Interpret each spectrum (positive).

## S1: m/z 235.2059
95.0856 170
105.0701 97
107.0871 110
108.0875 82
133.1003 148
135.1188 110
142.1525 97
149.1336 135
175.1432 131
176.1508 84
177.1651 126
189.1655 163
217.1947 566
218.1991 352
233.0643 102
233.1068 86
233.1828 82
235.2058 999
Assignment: Composition C16H27O+; not identified further. It comes off at 4.7 min.

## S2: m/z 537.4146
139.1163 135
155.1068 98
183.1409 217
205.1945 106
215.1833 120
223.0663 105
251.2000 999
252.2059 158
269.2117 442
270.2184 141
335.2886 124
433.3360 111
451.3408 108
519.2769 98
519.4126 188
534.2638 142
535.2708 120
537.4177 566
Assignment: Ion formula probably C32H57O6+. Estimated probability 0.58. It comes off at 5.4 min.
Peak formulas, by exact mass: 537.4177: precursor | 451.3408: C27H47O5+ | 433.3360: C27H45O4+ | 269.2117: C16H29O3+ | 251.2000: C16H27O2+ | 205.1945: C15H25+ | 155.1068: C9H15O2+

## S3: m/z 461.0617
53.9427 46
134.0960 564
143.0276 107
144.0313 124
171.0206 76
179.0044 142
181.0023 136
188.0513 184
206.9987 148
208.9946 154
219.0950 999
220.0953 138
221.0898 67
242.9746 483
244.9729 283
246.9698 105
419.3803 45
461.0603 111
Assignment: [M+H]+ of C20H23Cl3N2O2S; a weak lead is Barbamide, COC(=CC(=O)N(C)C(Cc1ccccc1)c1nccs1)CC(C)C(Cl)(Cl)Cl or something close to it. Estimated probability 0.52. It comes off at 6.8 min.
Peak formulas, by exact mass: 461.0603: precursor | 244.9729: C9H7Cl2N2S+ | 221.0898: C9H18ClN2S+ | 134.0960: C9H12N+
Ranked candidates for C20H23Cl3N2O2S [M+H]+: 0.43 Barbamide, COC(=CC(=O)N(C)C(Cc1ccccc1)c1nccs1)CC(C)C(Cl)(Cl)Cl | 0.57 other

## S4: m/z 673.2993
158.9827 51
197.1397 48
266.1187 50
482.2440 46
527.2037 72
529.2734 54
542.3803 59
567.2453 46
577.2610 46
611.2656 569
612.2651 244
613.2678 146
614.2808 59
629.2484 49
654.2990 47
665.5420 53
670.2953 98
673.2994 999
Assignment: Ion formula probably C37H46NaO10+. It comes off at 9.3 min.

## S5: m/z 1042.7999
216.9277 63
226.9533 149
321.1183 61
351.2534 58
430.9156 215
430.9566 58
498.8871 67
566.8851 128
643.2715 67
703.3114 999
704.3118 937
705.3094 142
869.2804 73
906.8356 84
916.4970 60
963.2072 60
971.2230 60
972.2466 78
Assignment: Ion formula probably C64H109NNaO8+. This ion alone may not settle the call. Much of the strong signal is not assigned to this ion. It comes off at 10.4 min.

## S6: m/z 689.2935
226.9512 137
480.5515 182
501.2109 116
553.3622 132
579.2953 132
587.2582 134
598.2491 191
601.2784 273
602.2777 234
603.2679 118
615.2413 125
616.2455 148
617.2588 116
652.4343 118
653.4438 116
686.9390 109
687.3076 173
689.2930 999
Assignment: Ion C38H42N4NaO7+, likely [M+Na]+ of C38H42N4O7; structure open. This ion alone may not settle the call. Estimated probability 0.80. It comes off at 10.6 min.

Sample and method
Organism or sample type: Cyanobacteria
Acquired on: maXis
Preparation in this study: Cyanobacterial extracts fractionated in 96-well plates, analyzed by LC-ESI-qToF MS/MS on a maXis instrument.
Method: LC-ESI-qToF MS/MS, maXis
Dataset: Cyanobacteria
Accession: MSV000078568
